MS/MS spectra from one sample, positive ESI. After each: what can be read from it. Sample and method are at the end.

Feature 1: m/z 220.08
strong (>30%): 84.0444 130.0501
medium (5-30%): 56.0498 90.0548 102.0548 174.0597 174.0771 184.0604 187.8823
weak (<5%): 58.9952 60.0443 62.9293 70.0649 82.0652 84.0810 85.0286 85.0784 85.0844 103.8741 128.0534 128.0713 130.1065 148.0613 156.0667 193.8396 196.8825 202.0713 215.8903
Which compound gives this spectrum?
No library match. Formula: undetermined. Small ions: 130.0501 C5H8NO3+, 102.0548 C4H8NO2+, 90.0548 C3H8NO2+, 84.0444 C4H6NO+, 56.0498 C3H6N+. RT = 11.7 min

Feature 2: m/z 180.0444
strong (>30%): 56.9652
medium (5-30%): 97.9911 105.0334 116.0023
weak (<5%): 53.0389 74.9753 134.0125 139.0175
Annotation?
Probably not a sample metabolite as such: calcium adduct ion, CaC6H10N3O+. RT = 11.9 min

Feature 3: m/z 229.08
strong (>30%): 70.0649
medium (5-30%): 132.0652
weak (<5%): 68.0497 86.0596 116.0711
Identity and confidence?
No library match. Formula: undetermined. Small ions: 132.0652 C5H10NO3+, 70.0649 C4H8N+. RT = 11.9 min

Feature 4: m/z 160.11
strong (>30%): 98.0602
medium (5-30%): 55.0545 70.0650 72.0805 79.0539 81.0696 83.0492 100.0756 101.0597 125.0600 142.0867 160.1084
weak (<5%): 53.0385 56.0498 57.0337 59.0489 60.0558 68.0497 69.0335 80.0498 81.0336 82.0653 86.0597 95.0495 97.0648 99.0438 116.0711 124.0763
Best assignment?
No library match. Formula: undetermined. Small ions: 101.0597 C5H9O2+, 98.0602 C5H8NO+, 83.0492 C5H7O+, 81.0696 C6H9+, 79.0539 C6H7+, 72.0805 C4H10N+, 70.0650 C4H8N+, 55.0545 C4H7+. RT = 11.9 min

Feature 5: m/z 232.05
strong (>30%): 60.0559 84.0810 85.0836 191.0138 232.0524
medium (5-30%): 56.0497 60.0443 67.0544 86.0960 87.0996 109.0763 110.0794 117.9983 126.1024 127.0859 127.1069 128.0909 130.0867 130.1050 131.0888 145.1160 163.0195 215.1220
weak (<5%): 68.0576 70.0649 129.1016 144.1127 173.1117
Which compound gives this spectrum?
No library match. Formula: undetermined. Small ions: 109.0763 C6H9N2+, 84.0810 C5H10N+, 67.0544 C5H7+, 60.0443 C2H6NO+, 56.0497 C3H6N+. RT = 11.7 min

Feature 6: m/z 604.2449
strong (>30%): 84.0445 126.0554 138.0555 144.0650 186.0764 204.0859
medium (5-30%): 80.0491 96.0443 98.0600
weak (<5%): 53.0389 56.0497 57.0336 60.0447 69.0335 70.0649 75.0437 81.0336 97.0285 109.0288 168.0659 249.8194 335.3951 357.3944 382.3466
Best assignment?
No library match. Formula: undetermined. Small ions: 144.0650 C6H10NO3+, 138.0555 C7H8NO2+, 126.0554 C6H8NO2+, 98.0600 C5H8NO+, 96.0443 C5H6NO+, 84.0445 C4H6NO+, 80.0491 C5H6N+. RT = 11.6 min

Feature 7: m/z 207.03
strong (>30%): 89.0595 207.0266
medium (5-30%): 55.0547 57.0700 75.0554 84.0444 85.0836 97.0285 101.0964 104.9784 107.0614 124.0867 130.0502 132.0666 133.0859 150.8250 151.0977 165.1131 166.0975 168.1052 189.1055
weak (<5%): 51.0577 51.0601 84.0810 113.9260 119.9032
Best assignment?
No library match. Formula: undetermined. Small ions: 130.0502 C5H8NO3+, 97.0285 C5H5O2+, 89.0595 C4H9O2+, 75.0554 C2H7N2O+. RT = 11.9 min

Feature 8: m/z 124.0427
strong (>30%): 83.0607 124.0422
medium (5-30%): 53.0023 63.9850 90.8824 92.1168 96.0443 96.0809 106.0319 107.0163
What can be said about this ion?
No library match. Formula: undetermined. RT = 11.6 min

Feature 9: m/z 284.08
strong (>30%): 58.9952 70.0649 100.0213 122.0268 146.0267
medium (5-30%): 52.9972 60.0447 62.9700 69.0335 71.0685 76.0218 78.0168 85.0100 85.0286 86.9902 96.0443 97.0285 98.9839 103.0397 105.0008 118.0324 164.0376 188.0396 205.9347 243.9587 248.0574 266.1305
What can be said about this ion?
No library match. Formula: undetermined. Small ions: 97.0285 C5H5O2+, 96.0443 C5H6NO+, 85.0286 C4H5O2+, 70.0649 C4H8N+, 69.0335 C4H5O+, 60.0447 C2H6NO+. RT = 11.7 min

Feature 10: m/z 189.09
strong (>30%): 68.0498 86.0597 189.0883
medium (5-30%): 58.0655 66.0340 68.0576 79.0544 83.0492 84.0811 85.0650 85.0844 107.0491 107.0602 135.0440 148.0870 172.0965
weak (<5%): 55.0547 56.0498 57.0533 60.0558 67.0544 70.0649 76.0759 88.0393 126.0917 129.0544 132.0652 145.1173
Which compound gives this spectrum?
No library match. Formula: undetermined. Small ions: 148.0870 C8H10N3+, 107.0491 C7H7O+, 85.0650 C5H9O+, 84.0811 C5H10N+, 83.0492 C5H7O+, 79.0544 C6H7+, 68.0498 C4H6N+, 66.0340 C4H4N+, 58.0655 C3H8N+. RT = 11.7 min

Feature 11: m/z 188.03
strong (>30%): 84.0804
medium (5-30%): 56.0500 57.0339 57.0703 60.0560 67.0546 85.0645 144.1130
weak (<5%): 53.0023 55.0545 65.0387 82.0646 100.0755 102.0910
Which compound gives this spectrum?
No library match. Formula: undetermined. RT = 11.9 min

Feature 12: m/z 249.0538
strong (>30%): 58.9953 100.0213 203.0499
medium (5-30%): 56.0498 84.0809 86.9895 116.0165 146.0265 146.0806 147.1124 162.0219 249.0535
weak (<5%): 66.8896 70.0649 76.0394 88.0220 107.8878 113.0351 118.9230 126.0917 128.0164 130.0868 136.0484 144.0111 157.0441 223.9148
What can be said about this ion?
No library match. Formula: undetermined. Small ions: 84.0809 C5H10N+, 56.0498 C3H6N+. RT = 11.9 min

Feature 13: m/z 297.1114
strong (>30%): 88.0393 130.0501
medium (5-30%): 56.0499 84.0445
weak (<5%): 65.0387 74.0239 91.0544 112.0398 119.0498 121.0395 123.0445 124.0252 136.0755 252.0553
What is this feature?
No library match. Formula: undetermined. Small ions: 130.0501 C5H8NO3+, 88.0393 C3H6NO2+, 84.0445 C4H6NO+, 56.0499 C3H6N+. RT = 11.6 min

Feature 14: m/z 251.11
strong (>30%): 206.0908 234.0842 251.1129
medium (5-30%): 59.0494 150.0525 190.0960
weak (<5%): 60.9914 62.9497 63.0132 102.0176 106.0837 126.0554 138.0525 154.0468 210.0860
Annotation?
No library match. Formula: undetermined. Small ions: 126.0554 C6H8NO2+, 59.0494 C3H7O+. RT = 11.9 min

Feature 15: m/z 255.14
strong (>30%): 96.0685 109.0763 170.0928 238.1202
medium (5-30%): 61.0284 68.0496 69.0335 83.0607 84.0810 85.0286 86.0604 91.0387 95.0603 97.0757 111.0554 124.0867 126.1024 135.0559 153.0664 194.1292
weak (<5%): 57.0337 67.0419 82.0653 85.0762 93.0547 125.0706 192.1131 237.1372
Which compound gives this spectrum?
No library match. Formula: undetermined. Small ions: 126.1024 C6H12N3+, 124.0867 C6H10N3+, 85.0286 C4H5O2+, 69.0335 C4H5O+, 61.0284 C2H5O2+. RT = 11.7 min

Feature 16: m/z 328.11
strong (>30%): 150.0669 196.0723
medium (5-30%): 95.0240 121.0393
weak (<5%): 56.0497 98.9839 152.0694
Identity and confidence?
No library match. Formula: undetermined. Small ions: 121.0393 C6H5N2O+, 95.0240 C4H3N2O+. RT = 11.7 min

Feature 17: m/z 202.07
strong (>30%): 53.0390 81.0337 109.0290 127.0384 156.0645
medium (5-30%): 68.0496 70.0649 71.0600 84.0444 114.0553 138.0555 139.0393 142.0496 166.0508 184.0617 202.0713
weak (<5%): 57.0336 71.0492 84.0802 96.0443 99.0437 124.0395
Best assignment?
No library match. Formula: undetermined. Small ions: 142.0496 C6H8NO3+, 139.0393 C7H7O3+, 114.0553 C5H8NO2+, 109.0290 C6H5O2+, 84.0444 C4H6NO+, 81.0337 C5H5O+, 71.0600 C3H7N2+, 70.0649 C4H8N+, 68.0496 C4H6N+, 53.0390 C4H5+. RT = 11.7 min

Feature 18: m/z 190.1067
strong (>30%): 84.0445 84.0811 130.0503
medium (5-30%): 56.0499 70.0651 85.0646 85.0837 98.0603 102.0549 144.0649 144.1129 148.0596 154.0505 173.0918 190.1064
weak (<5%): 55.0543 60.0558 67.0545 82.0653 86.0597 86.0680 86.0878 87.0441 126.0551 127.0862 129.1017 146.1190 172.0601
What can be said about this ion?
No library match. Formula: undetermined. Small ions: 144.1129 C6H14N3O+, 130.0503 C5H8NO3+, 102.0549 C4H8NO2+, 98.0603 C5H8NO+, 85.0646 C5H9O+, 84.0811 C5H10N+, 84.0445 C4H6NO+, 70.0651 C4H8N+, 56.0499 C3H6N+. RT = 11.9 min

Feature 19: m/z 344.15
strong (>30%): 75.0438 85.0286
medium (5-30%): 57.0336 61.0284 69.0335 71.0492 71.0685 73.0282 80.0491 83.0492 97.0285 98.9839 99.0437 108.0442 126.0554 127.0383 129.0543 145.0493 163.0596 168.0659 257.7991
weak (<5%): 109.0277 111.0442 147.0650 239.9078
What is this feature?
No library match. Formula: undetermined. Small ions: 168.0659 C8H10NO3+, 129.0543 C6H9O3+, 126.0554 C6H8NO2+, 108.0442 C6H6NO+, 99.0437 C5H7O2+, 97.0285 C5H5O2+, 85.0286 C4H5O2+, 83.0492 C5H7O+, 80.0491 C5H6N+, 75.0438 C3H7O2+, 73.0282 C3H5O2+, 71.0492 C4H7O+, 69.0335 C4H5O+, 61.0284 C2H5O2+, 57.0336 C3H5O+. RT = 11.6 min

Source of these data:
Organism or sample type: Homo sapiens
MS platform: Q Exactive
Extract: chloroform/methanol/water (1:3:1)
Material: urine
Smoking: Smoker
Method: pHILIC, Q Exactive, positive mode MS/MS
Clinical group: resistant hypertension patients
Dataset: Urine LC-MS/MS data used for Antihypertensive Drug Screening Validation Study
